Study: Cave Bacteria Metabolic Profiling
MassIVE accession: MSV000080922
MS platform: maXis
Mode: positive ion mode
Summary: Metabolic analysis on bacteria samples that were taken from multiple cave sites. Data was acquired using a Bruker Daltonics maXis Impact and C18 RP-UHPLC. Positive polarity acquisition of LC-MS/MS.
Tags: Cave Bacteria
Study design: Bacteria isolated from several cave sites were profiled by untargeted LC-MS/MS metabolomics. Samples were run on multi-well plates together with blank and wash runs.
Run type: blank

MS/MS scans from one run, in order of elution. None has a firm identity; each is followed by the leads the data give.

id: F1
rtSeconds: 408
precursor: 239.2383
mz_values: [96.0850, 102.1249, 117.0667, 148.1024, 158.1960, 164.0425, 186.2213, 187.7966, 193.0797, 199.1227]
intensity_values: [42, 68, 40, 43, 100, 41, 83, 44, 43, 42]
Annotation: Formula: undetermined. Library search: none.

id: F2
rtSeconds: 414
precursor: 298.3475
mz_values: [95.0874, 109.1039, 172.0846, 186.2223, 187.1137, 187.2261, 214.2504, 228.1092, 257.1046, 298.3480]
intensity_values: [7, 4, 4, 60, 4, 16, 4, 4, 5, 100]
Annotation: Tentative composition C20H44N+. Confidence 0.85.
Peaks: 186.2223 C12H28N+ | 298.3480 precursor

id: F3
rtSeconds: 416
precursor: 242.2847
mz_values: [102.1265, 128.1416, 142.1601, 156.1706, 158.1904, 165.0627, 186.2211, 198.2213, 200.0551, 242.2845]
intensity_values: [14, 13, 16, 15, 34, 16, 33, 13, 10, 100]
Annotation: Tentative composition C16H36N+.

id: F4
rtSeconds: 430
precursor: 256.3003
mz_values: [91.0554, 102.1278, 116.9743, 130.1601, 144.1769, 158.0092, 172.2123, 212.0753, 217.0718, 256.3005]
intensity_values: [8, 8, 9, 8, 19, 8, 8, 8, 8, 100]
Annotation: Fragments with one fitting formula: 130.1601 C8H20N+, 102.1278 C6H16N+. Formula: undetermined. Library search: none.

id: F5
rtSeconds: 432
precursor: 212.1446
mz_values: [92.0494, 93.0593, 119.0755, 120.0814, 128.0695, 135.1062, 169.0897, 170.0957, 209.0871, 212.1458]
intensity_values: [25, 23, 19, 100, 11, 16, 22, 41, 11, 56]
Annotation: Tentative composition C15H18N+. Confidence 0.59.
Peaks: 92.0494 C6H6N+ | 120.0814 C8H10N+ (C7H8 lost) | 170.0957 C12H12N+ (C3H6 lost) | 212.1458 precursor

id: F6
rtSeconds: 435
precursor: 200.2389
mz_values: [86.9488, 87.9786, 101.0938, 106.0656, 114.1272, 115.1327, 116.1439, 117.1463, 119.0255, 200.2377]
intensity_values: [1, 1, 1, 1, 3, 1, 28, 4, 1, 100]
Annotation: Fragments with one fitting formula: 116.1439 C7H18N+, 114.1272 C7H16N+. Tentative formulas, best first: C13H30N+, score 0.16. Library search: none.

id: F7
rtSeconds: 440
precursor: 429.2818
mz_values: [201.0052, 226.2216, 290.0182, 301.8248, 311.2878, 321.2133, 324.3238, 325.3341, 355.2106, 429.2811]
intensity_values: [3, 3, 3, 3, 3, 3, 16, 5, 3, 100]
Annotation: Formula: undetermined. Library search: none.

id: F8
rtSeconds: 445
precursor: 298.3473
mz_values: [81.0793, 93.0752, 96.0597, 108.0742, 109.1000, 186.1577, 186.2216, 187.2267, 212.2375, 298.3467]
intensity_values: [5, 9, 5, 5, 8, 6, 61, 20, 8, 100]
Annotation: Tentative composition C20H44N+. Likely class: Organonitrogen compounds. Confidence 0.85.
Peaks: 186.2216 C12H28N+ | 212.2375 C14H30N+ (C6H14 lost) | 298.3467 precursor

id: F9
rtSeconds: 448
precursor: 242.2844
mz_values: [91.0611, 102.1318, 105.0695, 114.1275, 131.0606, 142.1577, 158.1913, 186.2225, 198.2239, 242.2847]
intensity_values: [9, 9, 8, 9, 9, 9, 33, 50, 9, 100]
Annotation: The ion is C16H36N+.

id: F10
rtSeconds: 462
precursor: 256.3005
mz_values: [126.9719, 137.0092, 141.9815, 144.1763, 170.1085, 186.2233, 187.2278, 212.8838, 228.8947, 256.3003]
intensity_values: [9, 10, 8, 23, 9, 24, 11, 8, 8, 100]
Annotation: Tentative composition C17H38N+.

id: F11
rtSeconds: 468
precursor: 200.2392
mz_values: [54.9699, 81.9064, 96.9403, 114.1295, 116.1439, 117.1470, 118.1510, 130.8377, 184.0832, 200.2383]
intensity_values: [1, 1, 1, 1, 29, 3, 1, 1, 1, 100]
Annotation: Fragments with one fitting formula: 116.1439 C7H18N+. Tentative formulas, best first: C13H30N+, score 0.13. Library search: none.

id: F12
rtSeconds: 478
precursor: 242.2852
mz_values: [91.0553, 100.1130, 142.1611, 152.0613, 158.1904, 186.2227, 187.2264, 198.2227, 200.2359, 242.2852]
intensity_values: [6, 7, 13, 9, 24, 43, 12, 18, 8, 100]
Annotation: Tentative composition C16H36N+. Confidence 0.85.
Peaks: 100.1130 C6H14N+ | 158.1904 C10H24N+ (C6H12 lost) | 186.2227 C12H28N+ (C4H8 lost) | 198.2227 C13H28N+ (C3H8 lost) | 242.2852 precursor

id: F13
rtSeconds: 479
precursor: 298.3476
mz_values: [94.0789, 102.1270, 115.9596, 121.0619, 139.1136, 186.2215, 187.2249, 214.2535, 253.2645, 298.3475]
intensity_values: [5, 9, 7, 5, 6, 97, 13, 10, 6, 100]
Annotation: Tentative composition C20H44N+. Confidence 0.81.
Peaks: 102.1270 C6H16N+ | 186.2215 C12H28N+ | 214.2535 C14H32N+ (C6H12 lost) | 298.3475 precursor

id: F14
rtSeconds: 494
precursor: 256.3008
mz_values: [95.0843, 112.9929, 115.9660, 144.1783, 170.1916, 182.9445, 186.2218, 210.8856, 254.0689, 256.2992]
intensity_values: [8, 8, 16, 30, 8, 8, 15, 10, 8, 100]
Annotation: Fragments with one fitting formula: 170.1916 C11H24N+. Formula: undetermined. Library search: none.

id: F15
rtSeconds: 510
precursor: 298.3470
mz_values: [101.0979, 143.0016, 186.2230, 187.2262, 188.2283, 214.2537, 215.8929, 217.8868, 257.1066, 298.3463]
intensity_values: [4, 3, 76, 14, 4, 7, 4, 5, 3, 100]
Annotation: Tentative composition C20H44N+. Likely class: Organonitrogen compounds. Confidence 0.89.
Peaks: 186.2230 C12H28N+ | 214.2537 C14H32N+ (C6H12 lost) | 298.3463 precursor

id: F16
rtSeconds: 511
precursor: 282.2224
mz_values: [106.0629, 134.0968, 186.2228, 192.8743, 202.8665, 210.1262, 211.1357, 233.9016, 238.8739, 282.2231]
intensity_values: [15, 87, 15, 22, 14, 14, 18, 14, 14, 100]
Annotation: Tentative composition C20H28N+.

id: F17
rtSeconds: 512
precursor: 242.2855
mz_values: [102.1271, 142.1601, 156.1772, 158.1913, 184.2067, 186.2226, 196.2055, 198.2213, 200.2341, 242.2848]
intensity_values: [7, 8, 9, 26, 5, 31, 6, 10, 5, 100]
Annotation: Tentative composition C16H36N+. Confidence 0.85.
Peaks: 102.1271 C6H16N+ | 142.1601 C9H20N+ | 158.1913 C10H24N+ (C6H12 lost) | 184.2067 C12H26N+ (C4H10 lost) | 186.2226 C12H28N+ (C4H8 lost) | 198.2213 C13H28N+ (C3H8 lost) | 242.2848 precursor

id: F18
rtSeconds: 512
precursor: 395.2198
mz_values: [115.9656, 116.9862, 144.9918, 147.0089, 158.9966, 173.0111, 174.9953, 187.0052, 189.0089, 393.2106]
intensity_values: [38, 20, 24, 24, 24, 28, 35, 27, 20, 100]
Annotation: Formula: undetermined. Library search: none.

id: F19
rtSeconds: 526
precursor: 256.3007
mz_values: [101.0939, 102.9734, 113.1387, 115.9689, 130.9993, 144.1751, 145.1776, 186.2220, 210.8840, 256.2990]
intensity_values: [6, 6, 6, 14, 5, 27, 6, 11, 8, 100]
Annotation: Tentative composition C17H38N+.

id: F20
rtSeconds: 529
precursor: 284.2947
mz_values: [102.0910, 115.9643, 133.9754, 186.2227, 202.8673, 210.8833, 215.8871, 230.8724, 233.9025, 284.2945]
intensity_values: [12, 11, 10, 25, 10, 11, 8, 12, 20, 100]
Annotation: Tentative composition C18H38NO+.

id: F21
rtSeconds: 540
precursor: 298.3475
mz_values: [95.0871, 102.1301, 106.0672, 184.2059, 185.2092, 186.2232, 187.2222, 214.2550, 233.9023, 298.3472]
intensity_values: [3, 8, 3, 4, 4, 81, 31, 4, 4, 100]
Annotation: Tentative composition C20H44N+. A better scan would help confirm this. Confidence 0.83.
Peaks: 184.2059 C12H26N+ | 186.2232 C12H28N+ | 214.2550 C14H32N+ (C6H12 lost) | 298.3472 precursor

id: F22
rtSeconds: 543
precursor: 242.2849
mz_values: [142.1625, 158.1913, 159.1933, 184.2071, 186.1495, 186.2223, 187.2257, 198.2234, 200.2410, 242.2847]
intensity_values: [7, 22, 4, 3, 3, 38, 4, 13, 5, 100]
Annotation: The ion is C16H36N+. A better scan would help confirm this. Confidence 0.98.
Peaks: 158.1913 C10H24N+ (C6H12 lost) | 184.2071 C12H26N+ (C4H10 lost) | 186.2223 C12H28N+ (C4H8 lost) | 198.2234 C13H28N+ (C3H8 lost) | 242.2847 precursor
Possible structures for C16H36N [M]+ (probability): dibutyl-ethyl-hexylazanium, CCCCCC[N+](CC)(CCCC)CCCC 16% | none of these 84%

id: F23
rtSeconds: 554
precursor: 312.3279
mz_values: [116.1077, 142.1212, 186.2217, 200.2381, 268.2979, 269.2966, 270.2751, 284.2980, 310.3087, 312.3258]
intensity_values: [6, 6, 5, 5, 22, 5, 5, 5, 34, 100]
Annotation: Precursor loses C2H4 to 284.2980. Tentative formulas, best first: C20H42NO+, score 0.52. The first would be C20H41NO as [M+H]+. Assuming C20H42NO+: main product ions: 284.2980 C18H38NO+, 268.2979 C18H38N+, 186.2217 C12H28N+, 142.1212 C8H16NO+, 116.1077 C6H14NO+. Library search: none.

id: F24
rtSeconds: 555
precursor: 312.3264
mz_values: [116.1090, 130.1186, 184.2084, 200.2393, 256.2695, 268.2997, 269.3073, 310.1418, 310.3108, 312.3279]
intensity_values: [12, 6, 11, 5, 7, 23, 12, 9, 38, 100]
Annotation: Tentative composition C20H42NO+.

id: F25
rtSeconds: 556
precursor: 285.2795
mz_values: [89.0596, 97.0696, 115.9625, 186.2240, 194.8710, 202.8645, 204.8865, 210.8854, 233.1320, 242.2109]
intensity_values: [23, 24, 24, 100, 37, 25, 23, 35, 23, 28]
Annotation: Tentative composition C18H37O2+. Much of the strong signal is not assigned to this ion.

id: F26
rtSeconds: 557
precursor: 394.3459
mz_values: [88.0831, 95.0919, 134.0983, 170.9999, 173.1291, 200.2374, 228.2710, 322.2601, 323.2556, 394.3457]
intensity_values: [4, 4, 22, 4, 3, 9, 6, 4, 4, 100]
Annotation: Tentative composition C28H44N+. A better scan would help confirm this.

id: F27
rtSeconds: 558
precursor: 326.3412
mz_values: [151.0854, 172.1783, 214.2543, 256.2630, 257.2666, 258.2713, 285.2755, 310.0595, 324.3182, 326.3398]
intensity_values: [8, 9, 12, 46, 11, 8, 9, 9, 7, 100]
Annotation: Tentative composition C21H44NO+. A better scan would help confirm this.

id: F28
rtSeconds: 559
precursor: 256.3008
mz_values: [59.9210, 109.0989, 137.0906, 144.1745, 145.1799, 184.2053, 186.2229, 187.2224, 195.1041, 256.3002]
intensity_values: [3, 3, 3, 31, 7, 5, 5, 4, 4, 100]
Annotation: Tentative composition C17H38N+. Confidence 0.58.
Peaks: 144.1745 C9H22N+ | 184.2053 C12H26N+ (C5H12 lost) | 186.2229 C12H28N+ (C5H10 lost) | 256.3002 precursor

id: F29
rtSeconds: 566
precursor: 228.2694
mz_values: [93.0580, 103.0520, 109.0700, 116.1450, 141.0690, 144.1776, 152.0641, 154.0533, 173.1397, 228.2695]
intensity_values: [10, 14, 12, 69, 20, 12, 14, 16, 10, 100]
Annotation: Tentative composition C15H34N+.

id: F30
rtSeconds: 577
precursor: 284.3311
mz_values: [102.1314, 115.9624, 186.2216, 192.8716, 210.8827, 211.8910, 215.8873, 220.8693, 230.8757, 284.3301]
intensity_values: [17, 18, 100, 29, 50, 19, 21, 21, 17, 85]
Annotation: Tentative composition C19H42N+. Much of the strong signal is not assigned to this ion.

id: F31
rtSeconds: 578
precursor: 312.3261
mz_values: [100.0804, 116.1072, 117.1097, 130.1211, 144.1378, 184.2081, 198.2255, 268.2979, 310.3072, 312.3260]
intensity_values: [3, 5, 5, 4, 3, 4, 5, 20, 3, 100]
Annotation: Tentative composition C20H42NO+. Confidence 0.54.
Peaks: 116.1072 C6H14NO+ | 130.1211 C7H16NO+ | 144.1378 C8H18NO+ | 184.2081 C12H26N+ | 268.2979 C18H38N+ (C2H4O lost) | 312.3260 precursor

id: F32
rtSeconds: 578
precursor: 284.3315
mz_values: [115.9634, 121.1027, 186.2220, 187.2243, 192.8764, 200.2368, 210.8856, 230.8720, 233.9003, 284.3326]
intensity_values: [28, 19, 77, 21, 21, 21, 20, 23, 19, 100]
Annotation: Tentative composition C19H42N+. Much of the strong signal is not assigned to this ion.

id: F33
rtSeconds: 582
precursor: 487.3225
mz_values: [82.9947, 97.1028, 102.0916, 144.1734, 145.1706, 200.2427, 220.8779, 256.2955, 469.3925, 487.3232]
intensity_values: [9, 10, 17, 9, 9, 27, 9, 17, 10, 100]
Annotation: Fragments with one fitting formula: 145.1706 C8H21N2+, 144.1734 C9H22N+, 97.1028 C7H13+. Formula: undetermined. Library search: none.

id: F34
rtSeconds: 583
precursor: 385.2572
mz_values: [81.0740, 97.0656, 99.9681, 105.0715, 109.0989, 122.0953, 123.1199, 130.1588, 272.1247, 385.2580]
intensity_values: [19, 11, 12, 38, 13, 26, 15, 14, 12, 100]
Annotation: Fragments with one fitting formula: 130.1588 C8H20N+. Formula: undetermined. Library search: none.
